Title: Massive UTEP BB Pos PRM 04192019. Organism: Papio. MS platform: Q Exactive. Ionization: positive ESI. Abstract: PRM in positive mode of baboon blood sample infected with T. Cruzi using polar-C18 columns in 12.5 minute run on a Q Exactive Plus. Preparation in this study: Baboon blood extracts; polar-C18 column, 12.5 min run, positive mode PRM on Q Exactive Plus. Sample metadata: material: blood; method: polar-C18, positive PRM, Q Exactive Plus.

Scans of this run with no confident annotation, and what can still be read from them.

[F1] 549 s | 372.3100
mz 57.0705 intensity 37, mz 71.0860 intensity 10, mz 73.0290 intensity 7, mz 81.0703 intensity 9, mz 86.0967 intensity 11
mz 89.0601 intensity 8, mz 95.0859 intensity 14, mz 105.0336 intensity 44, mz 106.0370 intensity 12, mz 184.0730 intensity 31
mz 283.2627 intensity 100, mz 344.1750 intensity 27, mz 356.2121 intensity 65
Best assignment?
Fragments with one fitting formula: 95.0859 C7H11+, 89.0601 C4H9O2+, 86.0967 C5H12N+, 81.0703 C6H9+, 73.0290 C3H5O2+, 71.0860 C5H11+, 57.0705 C4H9+. Formula: undetermined. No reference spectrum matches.

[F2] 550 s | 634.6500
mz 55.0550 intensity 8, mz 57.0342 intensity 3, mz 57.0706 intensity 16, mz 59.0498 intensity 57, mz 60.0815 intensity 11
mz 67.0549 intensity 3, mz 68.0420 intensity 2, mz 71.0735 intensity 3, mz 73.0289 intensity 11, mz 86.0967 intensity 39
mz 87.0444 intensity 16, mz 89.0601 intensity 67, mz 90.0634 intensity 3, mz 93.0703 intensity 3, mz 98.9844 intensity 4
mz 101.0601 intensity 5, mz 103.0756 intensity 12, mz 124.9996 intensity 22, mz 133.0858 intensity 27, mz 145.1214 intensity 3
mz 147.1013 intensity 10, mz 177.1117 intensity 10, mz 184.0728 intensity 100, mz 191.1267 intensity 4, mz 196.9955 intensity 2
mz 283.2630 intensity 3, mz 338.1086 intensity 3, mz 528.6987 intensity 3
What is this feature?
Fragments with one fitting formula: 89.0601 C4H9O2+, 87.0444 C4H7O2+, 86.0967 C5H12N+, 73.0289 C3H5O2+, 60.0815 C3H10N+, 59.0498 C3H7O+, 57.0706 C4H9+, 55.0550 C4H7+. Commonly read as 89.0601 (polyethylene glycol unit), though other structures fit. Formula: undetermined. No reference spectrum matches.

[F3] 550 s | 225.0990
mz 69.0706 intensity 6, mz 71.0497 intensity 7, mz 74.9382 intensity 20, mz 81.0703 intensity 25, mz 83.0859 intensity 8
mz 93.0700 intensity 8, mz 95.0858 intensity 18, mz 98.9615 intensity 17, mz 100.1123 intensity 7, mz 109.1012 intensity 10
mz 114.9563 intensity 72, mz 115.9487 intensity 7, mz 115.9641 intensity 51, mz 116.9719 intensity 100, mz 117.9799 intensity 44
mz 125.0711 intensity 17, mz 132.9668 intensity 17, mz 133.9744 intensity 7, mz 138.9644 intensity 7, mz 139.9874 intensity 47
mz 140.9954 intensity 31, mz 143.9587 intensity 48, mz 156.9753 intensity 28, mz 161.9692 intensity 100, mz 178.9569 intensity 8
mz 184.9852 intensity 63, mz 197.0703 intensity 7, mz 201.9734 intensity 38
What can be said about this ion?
Likely inorganic or metal-containing ion. This scan alone may not settle the call.

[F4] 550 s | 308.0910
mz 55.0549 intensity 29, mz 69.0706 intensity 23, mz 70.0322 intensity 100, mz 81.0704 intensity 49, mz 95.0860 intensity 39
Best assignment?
Tentative composition C18H14NO4+. This scan alone may not settle the call.

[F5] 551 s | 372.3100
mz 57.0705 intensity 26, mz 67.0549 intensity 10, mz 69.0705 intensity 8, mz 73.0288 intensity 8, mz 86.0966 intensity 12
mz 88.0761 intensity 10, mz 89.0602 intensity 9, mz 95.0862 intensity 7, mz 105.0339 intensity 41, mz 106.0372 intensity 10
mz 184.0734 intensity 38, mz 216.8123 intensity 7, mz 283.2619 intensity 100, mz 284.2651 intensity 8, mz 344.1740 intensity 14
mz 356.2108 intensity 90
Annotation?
Fragments with one fitting formula: 95.0862 C7H11+, 89.0602 C4H9O2+, 88.0761 C4H10NO+, 86.0966 C5H12N+, 73.0288 C3H5O2+, 69.0705 C5H9+, 67.0549 C5H7+, 57.0705 C4H9+. Formula: undetermined. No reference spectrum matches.

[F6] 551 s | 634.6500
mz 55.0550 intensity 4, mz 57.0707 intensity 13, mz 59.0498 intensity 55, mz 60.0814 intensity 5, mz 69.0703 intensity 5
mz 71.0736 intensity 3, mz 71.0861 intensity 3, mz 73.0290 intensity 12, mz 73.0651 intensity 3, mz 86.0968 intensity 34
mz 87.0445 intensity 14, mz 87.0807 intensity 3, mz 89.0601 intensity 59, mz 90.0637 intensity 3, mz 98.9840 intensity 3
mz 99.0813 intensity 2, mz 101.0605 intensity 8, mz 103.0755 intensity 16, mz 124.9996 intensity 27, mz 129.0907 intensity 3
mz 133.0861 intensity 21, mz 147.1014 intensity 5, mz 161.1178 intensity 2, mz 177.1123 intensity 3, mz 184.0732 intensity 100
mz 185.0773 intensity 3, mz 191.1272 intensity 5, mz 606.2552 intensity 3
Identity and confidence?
Fragments with one fitting formula: 89.0601 C4H9O2+, 87.0445 C4H7O2+, 86.0968 C5H12N+, 73.0290 C3H5O2+, 59.0498 C3H7O+, 57.0707 C4H9+. Commonly read as 89.0601 (polyethylene glycol unit), though other structures fit. Formula: undetermined. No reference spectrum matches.

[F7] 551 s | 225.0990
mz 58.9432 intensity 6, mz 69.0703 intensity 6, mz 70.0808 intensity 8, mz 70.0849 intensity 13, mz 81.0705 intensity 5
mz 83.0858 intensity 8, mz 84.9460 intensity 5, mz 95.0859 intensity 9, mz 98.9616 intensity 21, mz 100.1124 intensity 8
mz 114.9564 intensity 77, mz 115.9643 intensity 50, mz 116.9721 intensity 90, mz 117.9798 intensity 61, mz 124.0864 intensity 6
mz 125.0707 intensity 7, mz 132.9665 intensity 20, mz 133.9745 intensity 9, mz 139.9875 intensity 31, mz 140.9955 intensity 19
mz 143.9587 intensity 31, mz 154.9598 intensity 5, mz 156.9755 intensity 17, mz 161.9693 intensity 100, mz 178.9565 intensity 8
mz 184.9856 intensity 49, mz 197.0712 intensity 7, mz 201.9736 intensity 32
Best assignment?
Likely inorganic or metal-containing ion. This scan alone may not settle the call.

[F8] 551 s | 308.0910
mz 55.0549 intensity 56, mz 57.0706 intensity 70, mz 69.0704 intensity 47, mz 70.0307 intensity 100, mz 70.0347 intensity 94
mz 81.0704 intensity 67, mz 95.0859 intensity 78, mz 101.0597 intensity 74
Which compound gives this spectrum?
Tentative composition C18H14NO4+. This scan alone may not settle the call.

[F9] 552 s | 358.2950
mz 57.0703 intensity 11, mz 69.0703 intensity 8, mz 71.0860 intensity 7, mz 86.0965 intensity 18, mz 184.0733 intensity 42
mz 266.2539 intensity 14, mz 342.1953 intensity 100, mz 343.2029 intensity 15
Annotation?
Fragments with one fitting formula: 86.0965 C5H12N+, 71.0860 C5H11+, 69.0703 C5H9+, 57.0703 C4H9+. Formula: undetermined. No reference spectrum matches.

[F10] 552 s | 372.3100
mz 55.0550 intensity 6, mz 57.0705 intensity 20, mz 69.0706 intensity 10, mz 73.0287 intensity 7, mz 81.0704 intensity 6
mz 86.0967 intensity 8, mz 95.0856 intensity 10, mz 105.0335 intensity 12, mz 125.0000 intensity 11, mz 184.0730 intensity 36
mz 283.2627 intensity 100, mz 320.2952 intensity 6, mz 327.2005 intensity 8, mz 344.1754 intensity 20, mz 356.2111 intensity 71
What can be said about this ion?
Fragments with one fitting formula: 95.0856 C7H11+, 86.0967 C5H12N+, 81.0704 C6H9+, 73.0287 C3H5O2+, 69.0706 C5H9+, 57.0705 C4H9+, 55.0550 C4H7+. Formula: undetermined. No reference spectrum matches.

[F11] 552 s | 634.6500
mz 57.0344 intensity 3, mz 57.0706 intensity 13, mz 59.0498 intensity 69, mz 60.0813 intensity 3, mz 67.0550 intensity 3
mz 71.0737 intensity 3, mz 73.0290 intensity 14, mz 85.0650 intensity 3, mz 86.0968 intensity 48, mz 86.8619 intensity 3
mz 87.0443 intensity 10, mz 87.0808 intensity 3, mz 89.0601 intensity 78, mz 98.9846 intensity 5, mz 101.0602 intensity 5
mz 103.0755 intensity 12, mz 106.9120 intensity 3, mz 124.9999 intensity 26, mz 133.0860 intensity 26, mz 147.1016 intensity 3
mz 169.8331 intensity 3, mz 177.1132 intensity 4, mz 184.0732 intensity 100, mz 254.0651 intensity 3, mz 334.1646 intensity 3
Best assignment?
Fragments with one fitting formula: 89.0601 C4H9O2+, 87.0443 C4H7O2+, 86.0968 C5H12N+, 73.0290 C3H5O2+, 59.0498 C3H7O+, 57.0706 C4H9+. Commonly read as 89.0601 (polyethylene glycol unit), though other structures fit. Formula: undetermined. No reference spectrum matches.

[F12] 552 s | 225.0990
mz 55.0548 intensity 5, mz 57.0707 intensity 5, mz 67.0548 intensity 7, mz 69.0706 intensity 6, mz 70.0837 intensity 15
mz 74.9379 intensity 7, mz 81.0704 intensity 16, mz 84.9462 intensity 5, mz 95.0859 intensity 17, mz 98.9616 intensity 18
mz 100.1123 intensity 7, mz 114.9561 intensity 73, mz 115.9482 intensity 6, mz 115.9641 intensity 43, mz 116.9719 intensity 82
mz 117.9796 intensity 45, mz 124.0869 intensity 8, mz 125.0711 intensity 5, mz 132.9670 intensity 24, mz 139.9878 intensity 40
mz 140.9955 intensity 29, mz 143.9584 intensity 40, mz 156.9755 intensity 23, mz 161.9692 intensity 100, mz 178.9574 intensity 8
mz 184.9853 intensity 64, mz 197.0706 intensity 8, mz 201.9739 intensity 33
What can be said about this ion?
Likely inorganic or metal-containing ion. This scan alone may not settle the call.

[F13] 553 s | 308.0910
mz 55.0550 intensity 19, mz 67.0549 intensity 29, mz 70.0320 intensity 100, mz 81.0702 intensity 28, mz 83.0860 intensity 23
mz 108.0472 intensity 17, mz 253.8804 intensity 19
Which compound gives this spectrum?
Tentative composition C18H14NO4+. This scan alone may not settle the call.

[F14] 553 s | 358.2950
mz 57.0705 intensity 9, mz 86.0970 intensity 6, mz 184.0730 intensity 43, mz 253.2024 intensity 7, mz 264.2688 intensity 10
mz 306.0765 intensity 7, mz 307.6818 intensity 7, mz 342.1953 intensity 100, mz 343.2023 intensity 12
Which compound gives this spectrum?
Fragments with one fitting formula: 86.0970 C5H12N+, 57.0705 C4H9+. Formula: undetermined. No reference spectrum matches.

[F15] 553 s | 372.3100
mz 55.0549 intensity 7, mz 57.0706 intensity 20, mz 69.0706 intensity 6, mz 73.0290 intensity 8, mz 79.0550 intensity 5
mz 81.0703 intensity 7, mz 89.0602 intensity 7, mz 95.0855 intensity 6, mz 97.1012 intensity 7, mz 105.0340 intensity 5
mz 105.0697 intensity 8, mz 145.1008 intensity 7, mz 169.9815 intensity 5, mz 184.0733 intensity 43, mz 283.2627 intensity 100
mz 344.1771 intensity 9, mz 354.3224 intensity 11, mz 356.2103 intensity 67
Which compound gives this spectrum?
Fragments with one fitting formula: 97.1012 C7H13+, 95.0855 C7H11+, 89.0602 C4H9O2+, 81.0703 C6H9+, 79.0550 C6H7+, 73.0290 C3H5O2+, 69.0706 C5H9+, 57.0706 C4H9+, 55.0549 C4H7+. Formula: undetermined. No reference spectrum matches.

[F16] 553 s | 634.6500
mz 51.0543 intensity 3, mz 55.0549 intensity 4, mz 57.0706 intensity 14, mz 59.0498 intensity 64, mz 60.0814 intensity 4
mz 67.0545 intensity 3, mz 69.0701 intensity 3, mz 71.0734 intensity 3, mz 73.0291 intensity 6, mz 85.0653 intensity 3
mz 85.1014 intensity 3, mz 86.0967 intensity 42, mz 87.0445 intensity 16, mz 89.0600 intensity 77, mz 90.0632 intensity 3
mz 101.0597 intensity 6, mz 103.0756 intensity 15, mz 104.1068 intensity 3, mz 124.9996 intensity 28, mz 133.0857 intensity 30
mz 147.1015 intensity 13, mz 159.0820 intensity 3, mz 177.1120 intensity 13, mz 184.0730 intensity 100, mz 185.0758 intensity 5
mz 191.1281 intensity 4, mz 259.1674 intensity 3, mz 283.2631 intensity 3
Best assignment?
Fragments with one fitting formula: 89.0600 C4H9O2+, 87.0445 C4H7O2+, 86.0967 C5H12N+, 73.0291 C3H5O2+, 59.0498 C3H7O+, 57.0706 C4H9+. Commonly read as 89.0600 (polyethylene glycol unit), though other structures fit. Formula: undetermined. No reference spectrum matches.

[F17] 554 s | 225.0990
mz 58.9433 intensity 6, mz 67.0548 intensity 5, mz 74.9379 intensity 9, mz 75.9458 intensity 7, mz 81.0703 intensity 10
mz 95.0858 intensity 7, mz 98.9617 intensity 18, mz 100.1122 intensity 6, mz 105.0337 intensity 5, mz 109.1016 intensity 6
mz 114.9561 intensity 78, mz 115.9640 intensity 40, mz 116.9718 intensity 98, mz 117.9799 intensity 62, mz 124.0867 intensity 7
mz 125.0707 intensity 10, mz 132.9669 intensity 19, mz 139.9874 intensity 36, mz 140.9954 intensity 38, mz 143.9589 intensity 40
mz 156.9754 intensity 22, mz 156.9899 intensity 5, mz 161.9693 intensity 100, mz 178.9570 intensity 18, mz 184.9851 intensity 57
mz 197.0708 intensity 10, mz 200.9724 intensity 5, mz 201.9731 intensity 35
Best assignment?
Likely inorganic or metal-containing ion. This scan alone may not settle the call.

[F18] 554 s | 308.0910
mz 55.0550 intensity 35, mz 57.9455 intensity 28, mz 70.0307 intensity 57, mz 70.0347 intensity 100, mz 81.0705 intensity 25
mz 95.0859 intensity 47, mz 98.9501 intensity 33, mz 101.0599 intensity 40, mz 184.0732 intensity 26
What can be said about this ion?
Tentative composition C18H14NO4+. This scan alone may not settle the call.

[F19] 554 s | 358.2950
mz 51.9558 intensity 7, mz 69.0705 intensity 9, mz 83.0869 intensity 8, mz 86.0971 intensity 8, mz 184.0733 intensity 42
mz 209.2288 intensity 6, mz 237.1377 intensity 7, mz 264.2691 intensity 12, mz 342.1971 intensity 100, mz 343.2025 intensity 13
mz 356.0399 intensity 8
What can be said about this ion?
Fragments with one fitting formula: 86.0971 C5H12N+, 83.0869 C6H11+, 69.0705 C5H9+. Formula: undetermined. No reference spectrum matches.
